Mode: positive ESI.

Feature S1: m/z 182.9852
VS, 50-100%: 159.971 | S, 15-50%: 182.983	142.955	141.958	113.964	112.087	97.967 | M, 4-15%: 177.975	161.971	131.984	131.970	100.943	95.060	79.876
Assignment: Likely inorganic or metal-containing ion. Confidence 0.80. Eluted at 1.1 min.

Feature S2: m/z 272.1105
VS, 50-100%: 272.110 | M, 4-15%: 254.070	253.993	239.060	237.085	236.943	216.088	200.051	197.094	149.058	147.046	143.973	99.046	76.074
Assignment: Ion formula probably C10H19NNaO6+. Another ion of the same compound would help confirm this. Eluted at 1.1 min.

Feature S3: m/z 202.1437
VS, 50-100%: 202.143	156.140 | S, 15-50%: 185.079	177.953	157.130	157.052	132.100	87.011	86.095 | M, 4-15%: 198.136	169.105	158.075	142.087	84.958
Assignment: Likely formula C10H19NO3 ([M+H]+, ion C10H20NO3+). Eluted at 1.2 min.

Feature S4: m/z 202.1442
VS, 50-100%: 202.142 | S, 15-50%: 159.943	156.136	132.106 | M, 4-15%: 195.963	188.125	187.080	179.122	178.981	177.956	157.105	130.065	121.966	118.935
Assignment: Ion formula probably C10H20NO3+. Eluted at 1.2 min.

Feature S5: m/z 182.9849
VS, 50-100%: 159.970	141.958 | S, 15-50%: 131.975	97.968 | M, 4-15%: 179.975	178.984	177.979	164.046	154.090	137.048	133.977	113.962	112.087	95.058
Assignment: Likely inorganic or metal-containing ion. Confidence 0.80. Eluted at 1.2 min.

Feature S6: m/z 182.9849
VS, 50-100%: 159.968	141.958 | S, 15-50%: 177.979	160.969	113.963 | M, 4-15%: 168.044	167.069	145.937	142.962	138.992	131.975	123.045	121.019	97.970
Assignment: Likely inorganic or metal-containing ion. Confidence 0.80. Eluted at 1.3 min.

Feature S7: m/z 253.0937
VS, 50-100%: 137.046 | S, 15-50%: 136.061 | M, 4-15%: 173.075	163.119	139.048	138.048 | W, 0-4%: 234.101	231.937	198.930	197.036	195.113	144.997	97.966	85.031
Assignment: Likely formula C10H12N4O4 ([M+H]+, ion C10H13N4O4+). A better scan would help confirm this. Confidence 0.92. Eluted at 1.3 min.
Candidates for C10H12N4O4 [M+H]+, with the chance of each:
  Deoxyinosine, O=c1[nH]cnc2c1ncn2C1CC(O)C(CO)O1 0.14
  not listed 0.86
Assigned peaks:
  136.061 C4H10NO4+
  137.046 C5H5N4O+

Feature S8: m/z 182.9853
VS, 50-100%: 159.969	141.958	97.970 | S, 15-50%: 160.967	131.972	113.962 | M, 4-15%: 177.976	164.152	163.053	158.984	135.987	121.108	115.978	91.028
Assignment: Likely inorganic or metal-containing ion. Confidence 0.80. Eluted at 1.3 min.

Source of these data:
Species: Mus musculus
Mass spectrometer: maXis
This injection: time: 4 months; treatment: normal chow diet; strain: FVB; method: reverse phase C18, ESI positive, maXis Impact HD; material: feces; antibiotics: none; extract: ethanol-water (9:1); health: no IgA
Title: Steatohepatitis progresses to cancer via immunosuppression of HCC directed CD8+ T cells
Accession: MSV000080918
